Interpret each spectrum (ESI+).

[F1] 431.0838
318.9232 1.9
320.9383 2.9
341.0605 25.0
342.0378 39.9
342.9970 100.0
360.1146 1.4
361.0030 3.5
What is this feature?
Ranked ion formulas (unconfirmed): C15H19N4O9S+ 0.31. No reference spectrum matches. Retention time: 44.9 min.

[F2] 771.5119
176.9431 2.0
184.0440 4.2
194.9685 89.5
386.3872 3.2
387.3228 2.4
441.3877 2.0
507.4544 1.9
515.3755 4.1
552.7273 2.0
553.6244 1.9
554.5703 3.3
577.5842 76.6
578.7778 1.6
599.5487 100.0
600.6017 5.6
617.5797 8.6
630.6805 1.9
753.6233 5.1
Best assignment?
Tentative composition C42H76O10P+. A better scan would help confirm this. Retention time: 43.7 min.

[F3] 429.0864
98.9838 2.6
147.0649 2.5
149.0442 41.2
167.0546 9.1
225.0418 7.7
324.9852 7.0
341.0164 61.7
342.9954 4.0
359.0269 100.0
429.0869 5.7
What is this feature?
Likely siloxane background ion. Retention time: 44.6 min.

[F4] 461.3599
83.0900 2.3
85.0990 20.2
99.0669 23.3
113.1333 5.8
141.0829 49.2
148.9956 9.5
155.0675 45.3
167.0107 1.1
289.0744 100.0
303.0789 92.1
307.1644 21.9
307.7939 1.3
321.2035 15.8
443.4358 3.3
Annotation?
Composition C29H49O4+; not identified further. A better scan would help confirm this. Some main peaks are unassigned, so the spectrum may be mixed. Retention time: 43.8 min.

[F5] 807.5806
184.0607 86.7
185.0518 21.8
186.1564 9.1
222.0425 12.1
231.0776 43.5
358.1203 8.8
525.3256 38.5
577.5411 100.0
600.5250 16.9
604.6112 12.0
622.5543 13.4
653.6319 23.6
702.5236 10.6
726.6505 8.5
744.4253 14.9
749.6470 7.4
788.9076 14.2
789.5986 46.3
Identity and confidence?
A weak lead: PC 34:2;O2, C42H80NO10P, [M+NH4]+. A better scan would help confirm this. Retention time: 44.2 min.
Assigned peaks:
- 184.0607 C8H10NO4+
- 231.0776 C10H16O4P+
- 525.3256 C24H50N2O8P+

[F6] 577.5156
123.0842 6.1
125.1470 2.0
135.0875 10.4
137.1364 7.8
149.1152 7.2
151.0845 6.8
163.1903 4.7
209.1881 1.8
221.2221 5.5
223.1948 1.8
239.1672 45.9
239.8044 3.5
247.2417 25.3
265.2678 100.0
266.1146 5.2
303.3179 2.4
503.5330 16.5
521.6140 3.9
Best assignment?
Composition C37H69O4+; not identified further. A better scan would help confirm this. Some main peaks are unassigned, so the spectrum may be mixed. Retention time: 44.1 min.

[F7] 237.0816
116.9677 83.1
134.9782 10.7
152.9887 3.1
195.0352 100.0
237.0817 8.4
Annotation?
Probably not a sample metabolite as such: calcium adduct ion, CaC8H21O3S+. Retention time: 44.9 min.

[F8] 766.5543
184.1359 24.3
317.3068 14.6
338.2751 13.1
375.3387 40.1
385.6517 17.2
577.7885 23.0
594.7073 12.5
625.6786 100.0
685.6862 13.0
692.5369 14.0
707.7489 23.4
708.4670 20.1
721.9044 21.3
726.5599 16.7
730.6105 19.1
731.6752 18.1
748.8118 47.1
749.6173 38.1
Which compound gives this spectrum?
Tentative composition C40H81NO10P+. Some main peaks are unassigned, so the spectrum may be mixed. Retention time: 44.3 min.

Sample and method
Organism or sample type: Mus musculus
MS platform: LTQ Orbitrap Velos Pro
Preparation in this study: Lung homogenized in ammonium bicarbonate; MPLEx chloroform/methanol extraction, lipid (organic) phase analysed by LC-MS/MS on LTQ Orbitrap Velos Pro, positive mode.
Material: lung
Method: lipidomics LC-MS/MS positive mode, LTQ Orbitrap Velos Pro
Time: 2 days
Project: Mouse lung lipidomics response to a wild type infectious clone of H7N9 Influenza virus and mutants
Keywords: omics, lipidomics, H7N9
MassIVE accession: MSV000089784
